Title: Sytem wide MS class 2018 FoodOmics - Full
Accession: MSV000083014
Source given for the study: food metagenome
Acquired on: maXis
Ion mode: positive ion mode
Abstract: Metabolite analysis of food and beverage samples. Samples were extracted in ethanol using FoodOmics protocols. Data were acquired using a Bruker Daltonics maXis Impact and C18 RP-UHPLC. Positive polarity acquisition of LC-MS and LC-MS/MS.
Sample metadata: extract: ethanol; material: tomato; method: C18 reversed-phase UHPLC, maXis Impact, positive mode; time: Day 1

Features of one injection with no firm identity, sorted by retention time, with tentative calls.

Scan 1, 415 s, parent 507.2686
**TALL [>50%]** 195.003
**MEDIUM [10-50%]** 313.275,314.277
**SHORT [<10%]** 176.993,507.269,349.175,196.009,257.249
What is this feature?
Probably LPG 16:0, C22H45O9P, as [M+Na]+.
Assigned peaks: 176.993 C3H7NaO5P+; 195.003 C3H9NaO6P+; 349.175 C14H31NaO6P+; 507.269 C22H45NaO9P+ (precursor)

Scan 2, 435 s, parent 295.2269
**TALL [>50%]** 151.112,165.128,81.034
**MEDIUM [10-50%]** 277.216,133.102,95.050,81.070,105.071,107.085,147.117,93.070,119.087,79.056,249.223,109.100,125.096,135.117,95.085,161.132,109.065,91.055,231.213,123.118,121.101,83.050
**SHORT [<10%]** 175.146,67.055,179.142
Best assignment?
Probably FA 18:3;O, C18H30O3, as [M+H]+.
Assigned peaks: 81.034 C5H5O+; 81.070 C6H9+; 83.050 C5H7O+; 91.055 C7H7+; 93.070 C7H9+; 95.050 C6H7O+; 95.085 C7H11+; 107.085 C8H11+; 109.065 C7H9O+; 109.100 C8H13+; 121.101 C9H13+; 123.118 C9H15+; 125.096 C8H13O+; 135.117 C10H15+; 147.117 C11H15+; 151.112 C10H15O+; 161.132 C12H17+; 165.128 C11H17O+; 277.216 C18H29O2+ (loss of H2O)

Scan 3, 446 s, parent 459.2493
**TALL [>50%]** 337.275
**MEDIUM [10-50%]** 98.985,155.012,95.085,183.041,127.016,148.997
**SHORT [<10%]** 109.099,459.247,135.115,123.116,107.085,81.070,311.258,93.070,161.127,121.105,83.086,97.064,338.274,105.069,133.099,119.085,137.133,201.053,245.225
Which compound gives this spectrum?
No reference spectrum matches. No formula scored well. Small ions: 123.116 C9H15+, 95.085 C7H11+, 93.070 C7H9+, 83.086 C6H11+, 81.070 C6H9+.

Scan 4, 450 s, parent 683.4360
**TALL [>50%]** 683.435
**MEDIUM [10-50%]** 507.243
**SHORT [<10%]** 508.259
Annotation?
Ion formula probably C35H64NaO11+. This ion alone may not settle the call.

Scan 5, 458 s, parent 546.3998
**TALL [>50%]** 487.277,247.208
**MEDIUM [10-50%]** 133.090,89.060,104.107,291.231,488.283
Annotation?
Ion formula probably C29H56NO8+. This spectrum alone may not be enough to confirm it.

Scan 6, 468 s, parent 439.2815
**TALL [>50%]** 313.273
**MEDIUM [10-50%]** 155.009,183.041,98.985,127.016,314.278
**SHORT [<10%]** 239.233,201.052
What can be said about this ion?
[M+H]+ of C21H43O7P; a weak lead is CCCCCCCCCCCCCCCC(=O)OCC(O)COP(=O)(O)OCC or something close to it. Likely class: Glycerophospholipids.
Possible structures for C21H43O7P [M+H]+ (probability): CCCCCCCCCCCCCCCC(=O)OCC(O)COP(=O)(O)OCC 69%; CCCCCCCCCCCCCCCC(=O)OCC(O)COP(=O)(OC)OC 7%; something else 24%
Assigned peaks: 98.985 H4O4P+; 127.016 C2H8O4P+; 183.041 C5H12O5P+; 201.052 C5H14O6P+; 313.273 C19H37O3+

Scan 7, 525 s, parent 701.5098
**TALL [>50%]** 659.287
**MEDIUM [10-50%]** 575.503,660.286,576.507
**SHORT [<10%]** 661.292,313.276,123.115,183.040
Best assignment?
Ion formula probably C39H74O8P+. This scan alone may not settle the call. Much of the strong signal is not assigned to this ion.

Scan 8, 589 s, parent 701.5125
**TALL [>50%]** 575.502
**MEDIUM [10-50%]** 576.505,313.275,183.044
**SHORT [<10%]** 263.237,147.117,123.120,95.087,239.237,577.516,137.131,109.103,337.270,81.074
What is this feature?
[M+H]+ of C39H73O8P; a weak lead is 1-palmitoyl-2-linoleoyl-glycero-3-phosphoethanol, CCCCCC=CCC=CCCCCCCCC(=O)OC(COC(=O)CCCCCCCCCCCCCCC)COP(=O)(O)OCC or something close to it.
Possible structures for C39H73O8P [M+H]+ (probability): 1-palmitoyl-2-linoleoyl-glycero-3-phosphoethanol, CCCCCC=CCC=CCCCCCCCC(=O)OC(COC(=O)CCCCCCCCCCCCCCC)COP(=O)(O)OCC 55%; CCCCCC=CCC=CCCCCCCCC(=O)OCC(COP(=O)(O)OCC)OC(=O)CCCCCCCCCCCCCCC 13%; CCCCCC=CCC=CCCCCCCCC(=O)OC(COC(=O)C(C)CCCCCCCCCCCCC)COP(=O)(O)OCC 3%; something else 29%
Assigned peaks: 147.117 C11H15+; 183.044 C12H7O2+; 239.237 C16H31O+; 263.237 C18H31O+; 313.275 C19H37O3+; 575.502 C37H67O4+

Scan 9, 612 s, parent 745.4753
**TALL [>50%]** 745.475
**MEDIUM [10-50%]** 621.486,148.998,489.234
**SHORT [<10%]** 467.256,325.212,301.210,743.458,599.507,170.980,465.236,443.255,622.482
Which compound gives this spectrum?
Ion formula probably C41H71NaO8P+. This scan alone may not settle the call.
Possible structures for C41H71O8P [M+Na]+ (probability): CCC=CCC=CCC=CCCCCCCCC(=O)OC(COC(=O)CCCCCCCC=CCC=CCCCCC)COP(=O)(O)OCC 26%; something else 74%
Assigned peaks: 148.998 C2H7NaO4P+; 443.255 C23H40O6P+; 465.236 C23H39NaO6P+; 467.256 C25H40O6P+; 621.486 C39H66NaO4+; 745.475 C41H71NaO8P+ (precursor)
